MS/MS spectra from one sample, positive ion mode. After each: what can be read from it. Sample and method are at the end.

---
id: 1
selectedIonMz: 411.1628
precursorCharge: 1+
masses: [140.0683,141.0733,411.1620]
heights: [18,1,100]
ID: Ion formula C18H28NaO9+; adduct and structure open. Another ion of the same compound would help confirm this. RT = 1.5 min

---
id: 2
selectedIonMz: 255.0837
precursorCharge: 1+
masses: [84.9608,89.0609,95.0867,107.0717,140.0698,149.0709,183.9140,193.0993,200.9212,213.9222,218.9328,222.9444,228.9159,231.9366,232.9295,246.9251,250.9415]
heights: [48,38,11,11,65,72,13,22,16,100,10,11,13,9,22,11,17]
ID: Low-mass fragments fit 95.0867 C7H11+, 89.0609 C4H9O2+. RT = 1.5 min

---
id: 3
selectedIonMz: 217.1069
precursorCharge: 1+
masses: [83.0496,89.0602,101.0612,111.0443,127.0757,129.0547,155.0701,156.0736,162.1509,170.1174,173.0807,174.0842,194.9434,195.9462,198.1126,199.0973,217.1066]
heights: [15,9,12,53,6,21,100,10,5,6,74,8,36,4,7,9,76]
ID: Ion formula probably C10H17O5+. RT = 1.5 min.
Annotated peaks: 217.1066 C10H17O5+ (precursor) | 199.0973 C10H15O4+ (H2O lost) | 129.0547 C6H9O3+ (C4H8O2 lost) | 127.0757 C7H11O2+ (C3H6O3 lost) | 111.0443 C6H7O2+ | 101.0612 C5H9O2+ | 89.0602 C4H9O2+ | 83.0496 C5H7O+

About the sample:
Organism or sample type: Homo sapiens
MS platform: Q Exactive
Study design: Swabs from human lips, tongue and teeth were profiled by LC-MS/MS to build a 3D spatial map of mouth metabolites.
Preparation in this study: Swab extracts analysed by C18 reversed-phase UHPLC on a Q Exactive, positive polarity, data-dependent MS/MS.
Method: C18 RP-UHPLC, Q Exactive, positive mode
Material: mouth swab
Study: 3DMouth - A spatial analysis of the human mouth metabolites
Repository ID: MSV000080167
